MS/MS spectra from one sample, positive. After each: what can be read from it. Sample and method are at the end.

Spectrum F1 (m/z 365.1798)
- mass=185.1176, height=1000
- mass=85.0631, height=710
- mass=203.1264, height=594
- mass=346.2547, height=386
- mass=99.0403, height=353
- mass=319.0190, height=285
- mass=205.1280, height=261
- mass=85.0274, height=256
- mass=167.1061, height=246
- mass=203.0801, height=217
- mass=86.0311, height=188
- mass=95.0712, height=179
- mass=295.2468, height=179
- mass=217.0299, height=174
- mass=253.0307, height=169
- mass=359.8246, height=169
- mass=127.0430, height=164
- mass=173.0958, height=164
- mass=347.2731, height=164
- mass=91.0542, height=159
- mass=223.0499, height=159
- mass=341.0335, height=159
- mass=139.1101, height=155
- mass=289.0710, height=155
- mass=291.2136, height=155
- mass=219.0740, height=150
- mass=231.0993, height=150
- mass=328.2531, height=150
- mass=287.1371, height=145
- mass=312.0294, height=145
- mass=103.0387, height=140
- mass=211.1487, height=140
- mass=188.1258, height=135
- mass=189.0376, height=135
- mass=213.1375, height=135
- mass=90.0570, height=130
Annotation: Ion formula probably C16H29O9+. Retention 1.7 min.

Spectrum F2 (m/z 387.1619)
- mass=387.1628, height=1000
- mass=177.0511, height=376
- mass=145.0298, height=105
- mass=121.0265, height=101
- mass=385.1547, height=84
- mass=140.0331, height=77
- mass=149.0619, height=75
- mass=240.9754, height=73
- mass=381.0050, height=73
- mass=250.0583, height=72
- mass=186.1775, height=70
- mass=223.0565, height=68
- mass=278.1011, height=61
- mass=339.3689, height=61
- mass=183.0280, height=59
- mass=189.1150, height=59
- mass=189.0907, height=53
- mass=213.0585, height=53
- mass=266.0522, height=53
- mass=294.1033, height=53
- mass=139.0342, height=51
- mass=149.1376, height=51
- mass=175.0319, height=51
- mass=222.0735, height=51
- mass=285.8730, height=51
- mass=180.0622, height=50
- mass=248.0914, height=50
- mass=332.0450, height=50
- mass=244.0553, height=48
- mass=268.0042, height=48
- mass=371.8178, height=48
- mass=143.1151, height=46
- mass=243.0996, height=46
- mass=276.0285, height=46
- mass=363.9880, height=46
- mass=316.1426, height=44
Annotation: By mass alone: 149.1376 C5H17N4O+, 140.0331 C6H6NO3+. Retention 1.7 min.

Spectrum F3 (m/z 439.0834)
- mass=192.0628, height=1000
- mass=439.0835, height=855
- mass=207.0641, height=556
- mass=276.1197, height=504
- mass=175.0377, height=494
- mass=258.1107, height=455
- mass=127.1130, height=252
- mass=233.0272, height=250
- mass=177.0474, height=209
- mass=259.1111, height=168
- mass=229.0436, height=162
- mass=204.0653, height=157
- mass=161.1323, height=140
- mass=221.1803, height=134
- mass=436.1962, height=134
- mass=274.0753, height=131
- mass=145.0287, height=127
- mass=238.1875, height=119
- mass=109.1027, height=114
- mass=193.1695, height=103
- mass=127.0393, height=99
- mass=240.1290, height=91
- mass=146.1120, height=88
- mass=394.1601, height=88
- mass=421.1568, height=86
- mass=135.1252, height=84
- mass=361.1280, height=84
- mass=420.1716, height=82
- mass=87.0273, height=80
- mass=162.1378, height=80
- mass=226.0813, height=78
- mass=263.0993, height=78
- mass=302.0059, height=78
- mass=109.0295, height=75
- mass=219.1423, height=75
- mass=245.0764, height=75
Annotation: By mass alone: 161.1323 C12H17+. Candidate ion formulas, none certain: C15H23N2O9S2+ 0.12. Retention 1.7 min.

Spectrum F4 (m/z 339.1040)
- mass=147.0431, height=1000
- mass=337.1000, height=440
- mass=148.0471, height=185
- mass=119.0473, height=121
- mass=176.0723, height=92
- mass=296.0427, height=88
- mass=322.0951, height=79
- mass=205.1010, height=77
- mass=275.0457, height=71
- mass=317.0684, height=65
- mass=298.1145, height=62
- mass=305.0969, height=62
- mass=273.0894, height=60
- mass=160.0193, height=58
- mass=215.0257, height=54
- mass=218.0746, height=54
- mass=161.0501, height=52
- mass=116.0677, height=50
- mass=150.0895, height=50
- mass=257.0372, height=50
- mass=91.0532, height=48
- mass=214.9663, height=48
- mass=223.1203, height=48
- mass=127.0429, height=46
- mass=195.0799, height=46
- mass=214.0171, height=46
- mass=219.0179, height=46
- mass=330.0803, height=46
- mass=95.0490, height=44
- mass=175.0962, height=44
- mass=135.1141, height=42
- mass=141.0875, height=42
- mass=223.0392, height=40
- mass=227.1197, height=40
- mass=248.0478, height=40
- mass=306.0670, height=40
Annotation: Ion formula probably C16H19O8+. This scan alone may not settle the call. Retention 1.8 min.
Annotated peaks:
  195.0799: C14H11O+
  175.0962: C8H15O4+
  147.0431: C9H7O2+
  119.0473: C8H7O+
  95.0490: C6H7O+
  91.0532: C7H7+

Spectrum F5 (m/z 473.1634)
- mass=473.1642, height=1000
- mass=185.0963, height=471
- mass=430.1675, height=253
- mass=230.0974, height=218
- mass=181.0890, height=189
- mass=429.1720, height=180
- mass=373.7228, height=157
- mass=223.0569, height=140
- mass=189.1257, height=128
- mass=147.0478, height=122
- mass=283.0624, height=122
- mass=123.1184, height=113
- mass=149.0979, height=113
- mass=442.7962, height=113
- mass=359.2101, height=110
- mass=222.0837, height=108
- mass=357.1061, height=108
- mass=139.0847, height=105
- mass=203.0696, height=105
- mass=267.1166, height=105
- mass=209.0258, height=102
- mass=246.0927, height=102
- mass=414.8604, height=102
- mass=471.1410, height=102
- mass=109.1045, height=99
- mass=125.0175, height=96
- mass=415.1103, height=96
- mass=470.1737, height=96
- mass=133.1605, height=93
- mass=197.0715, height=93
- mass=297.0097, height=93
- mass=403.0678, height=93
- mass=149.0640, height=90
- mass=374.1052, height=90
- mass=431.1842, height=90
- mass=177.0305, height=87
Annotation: Losses from the precursor: CO2 to 429.1720. Retention 2.1 min.

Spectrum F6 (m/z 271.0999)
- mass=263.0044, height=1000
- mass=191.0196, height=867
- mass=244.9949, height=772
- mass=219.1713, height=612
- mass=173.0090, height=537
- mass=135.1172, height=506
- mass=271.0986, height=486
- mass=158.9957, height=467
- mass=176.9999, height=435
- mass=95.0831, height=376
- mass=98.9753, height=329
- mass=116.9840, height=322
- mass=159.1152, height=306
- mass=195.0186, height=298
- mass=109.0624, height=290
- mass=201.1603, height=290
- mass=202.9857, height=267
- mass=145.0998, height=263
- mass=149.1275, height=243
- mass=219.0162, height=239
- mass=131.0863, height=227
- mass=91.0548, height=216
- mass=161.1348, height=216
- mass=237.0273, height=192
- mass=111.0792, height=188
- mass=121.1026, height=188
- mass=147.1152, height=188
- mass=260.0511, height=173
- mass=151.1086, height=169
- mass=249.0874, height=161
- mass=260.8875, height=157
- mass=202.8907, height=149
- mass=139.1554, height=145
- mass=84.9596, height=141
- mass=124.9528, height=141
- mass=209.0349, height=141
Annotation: By mass alone: 135.1172 C10H15+. Retention 2.8 min.

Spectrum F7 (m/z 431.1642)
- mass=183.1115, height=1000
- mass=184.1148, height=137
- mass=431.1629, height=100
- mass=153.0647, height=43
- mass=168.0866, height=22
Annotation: Candidate ion formulas, none certain: C22H27N2O5S+ 0.23. Retention 3.2 min.

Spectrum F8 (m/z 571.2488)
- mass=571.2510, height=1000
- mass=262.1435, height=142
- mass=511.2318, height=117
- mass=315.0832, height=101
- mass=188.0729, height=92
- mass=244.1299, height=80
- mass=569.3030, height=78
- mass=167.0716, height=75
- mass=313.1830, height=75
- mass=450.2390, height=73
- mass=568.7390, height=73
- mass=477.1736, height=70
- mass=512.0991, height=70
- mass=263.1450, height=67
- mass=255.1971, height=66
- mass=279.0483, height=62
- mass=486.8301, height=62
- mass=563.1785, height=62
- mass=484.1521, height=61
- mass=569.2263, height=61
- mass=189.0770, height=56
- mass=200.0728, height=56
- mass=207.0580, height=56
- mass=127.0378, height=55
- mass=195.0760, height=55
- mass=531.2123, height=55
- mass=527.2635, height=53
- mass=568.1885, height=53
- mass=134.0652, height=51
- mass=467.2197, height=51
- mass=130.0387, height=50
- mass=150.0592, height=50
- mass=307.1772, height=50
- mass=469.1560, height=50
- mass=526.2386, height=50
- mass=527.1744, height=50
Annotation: Ion formula probably C29H40NaO10+. Another ion of the same compound would help confirm this. Retention 3.3 min.

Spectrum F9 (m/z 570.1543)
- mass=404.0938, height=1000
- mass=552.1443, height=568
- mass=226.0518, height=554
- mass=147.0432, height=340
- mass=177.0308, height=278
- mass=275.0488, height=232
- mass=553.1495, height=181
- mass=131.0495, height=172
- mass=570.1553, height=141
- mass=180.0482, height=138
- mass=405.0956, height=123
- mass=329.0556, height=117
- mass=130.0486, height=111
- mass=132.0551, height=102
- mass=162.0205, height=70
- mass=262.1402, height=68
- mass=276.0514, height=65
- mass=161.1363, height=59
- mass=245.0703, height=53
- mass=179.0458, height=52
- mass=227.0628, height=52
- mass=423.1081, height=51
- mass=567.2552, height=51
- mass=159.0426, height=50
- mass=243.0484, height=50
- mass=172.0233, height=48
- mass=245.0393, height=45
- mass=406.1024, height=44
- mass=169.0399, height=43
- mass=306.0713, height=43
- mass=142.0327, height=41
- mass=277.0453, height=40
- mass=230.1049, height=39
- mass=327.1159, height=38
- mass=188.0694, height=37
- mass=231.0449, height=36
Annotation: Candidate ion formulas, none certain: C27H28N3O9S+ 0.09. Retention 3.4 min.

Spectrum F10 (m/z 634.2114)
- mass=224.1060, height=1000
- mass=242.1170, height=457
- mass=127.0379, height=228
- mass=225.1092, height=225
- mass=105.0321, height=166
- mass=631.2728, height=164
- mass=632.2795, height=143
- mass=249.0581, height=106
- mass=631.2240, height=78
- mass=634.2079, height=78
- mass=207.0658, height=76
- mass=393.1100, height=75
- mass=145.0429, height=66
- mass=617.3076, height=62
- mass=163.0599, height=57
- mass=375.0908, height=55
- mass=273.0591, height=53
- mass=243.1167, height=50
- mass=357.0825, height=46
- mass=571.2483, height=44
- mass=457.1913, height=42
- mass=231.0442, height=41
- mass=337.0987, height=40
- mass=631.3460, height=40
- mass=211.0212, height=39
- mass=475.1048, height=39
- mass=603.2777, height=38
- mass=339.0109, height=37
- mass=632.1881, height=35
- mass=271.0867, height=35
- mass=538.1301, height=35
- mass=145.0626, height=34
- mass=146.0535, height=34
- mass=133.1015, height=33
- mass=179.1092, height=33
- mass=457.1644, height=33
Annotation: Candidate ion formulas, none certain: C30H36NO14+ 0.15. Retention 3.4 min.

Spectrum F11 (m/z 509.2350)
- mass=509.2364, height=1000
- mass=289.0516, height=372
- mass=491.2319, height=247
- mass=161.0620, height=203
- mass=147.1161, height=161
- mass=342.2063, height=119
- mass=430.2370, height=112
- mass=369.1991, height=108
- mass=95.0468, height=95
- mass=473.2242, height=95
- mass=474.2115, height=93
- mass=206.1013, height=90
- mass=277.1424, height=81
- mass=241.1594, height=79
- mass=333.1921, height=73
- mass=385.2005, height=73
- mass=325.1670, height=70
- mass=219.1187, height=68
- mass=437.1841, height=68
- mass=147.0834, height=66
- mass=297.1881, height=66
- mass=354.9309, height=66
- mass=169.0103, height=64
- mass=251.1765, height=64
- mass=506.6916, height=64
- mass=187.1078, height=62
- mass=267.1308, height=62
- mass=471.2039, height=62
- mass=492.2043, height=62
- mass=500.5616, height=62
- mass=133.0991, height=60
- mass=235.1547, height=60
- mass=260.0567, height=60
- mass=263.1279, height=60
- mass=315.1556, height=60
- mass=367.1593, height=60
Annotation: Losses from the precursor: NH3 to 492.2043. By mass alone: 147.1161 C11H15+. Retention 4.4 min.

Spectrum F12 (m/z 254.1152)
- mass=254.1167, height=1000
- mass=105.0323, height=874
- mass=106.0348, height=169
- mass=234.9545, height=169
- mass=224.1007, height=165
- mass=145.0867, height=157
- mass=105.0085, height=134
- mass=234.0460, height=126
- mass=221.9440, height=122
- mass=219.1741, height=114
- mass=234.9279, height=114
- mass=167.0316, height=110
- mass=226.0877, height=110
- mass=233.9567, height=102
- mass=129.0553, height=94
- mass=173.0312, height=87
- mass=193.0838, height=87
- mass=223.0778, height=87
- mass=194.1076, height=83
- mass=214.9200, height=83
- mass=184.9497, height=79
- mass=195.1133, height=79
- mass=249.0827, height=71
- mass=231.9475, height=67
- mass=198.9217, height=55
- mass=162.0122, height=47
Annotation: The ion is C16H16NO2+. This scan alone may not settle the call. Retention 4.4 min.

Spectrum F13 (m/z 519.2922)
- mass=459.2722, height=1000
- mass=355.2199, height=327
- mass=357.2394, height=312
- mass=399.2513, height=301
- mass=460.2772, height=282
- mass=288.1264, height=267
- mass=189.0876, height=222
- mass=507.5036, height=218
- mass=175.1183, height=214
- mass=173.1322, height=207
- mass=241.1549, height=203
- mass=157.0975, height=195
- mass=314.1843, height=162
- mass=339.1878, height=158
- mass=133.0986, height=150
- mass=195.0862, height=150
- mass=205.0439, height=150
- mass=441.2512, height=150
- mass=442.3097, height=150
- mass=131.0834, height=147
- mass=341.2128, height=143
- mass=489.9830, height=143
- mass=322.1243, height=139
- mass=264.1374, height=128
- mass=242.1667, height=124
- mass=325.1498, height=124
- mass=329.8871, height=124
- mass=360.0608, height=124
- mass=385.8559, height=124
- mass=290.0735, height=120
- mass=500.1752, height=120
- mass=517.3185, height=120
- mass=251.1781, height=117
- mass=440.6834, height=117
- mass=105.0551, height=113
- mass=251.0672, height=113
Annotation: Losses from the precursor: C6H10O5 to 357.2394. By mass alone: 173.1322 C13H17+. Retention 4.7 min.

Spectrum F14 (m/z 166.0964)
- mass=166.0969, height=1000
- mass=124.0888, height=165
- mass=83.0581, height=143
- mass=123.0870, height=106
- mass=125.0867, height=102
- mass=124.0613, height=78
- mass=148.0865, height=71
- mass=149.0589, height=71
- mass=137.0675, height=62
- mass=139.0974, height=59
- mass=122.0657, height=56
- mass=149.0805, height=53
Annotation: Ion formula probably C8H12N3O+. This scan alone may not settle the call. Retention 12.7 min.

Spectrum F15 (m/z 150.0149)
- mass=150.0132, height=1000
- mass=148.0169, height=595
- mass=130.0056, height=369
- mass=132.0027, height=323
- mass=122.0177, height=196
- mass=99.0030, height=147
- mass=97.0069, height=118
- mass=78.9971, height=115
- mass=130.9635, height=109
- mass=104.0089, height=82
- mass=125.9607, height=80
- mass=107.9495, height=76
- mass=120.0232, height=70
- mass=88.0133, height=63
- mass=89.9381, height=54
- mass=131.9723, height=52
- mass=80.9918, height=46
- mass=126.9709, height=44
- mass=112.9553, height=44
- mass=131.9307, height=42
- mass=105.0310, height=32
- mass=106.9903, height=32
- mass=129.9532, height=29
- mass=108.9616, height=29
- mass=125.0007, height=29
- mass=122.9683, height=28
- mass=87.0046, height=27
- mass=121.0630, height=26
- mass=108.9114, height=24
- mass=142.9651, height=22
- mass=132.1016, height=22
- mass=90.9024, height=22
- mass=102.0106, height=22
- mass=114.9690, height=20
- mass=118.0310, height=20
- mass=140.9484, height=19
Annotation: Losses from the precursor: H2O to 132.0027, CH2O2 to 104.0089. Retention 15.0 min.

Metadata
Source: Citrus sinensis
MS platform: maXis 4G
Preparation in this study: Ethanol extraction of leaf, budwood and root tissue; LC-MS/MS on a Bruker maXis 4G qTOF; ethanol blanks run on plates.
Material: Leaf
Setting: orchard grove
Extract: ethanol
Disease rating: 3
Genotype: rootstock Cleopatra Mandarin
Strain: Temple scion
Study: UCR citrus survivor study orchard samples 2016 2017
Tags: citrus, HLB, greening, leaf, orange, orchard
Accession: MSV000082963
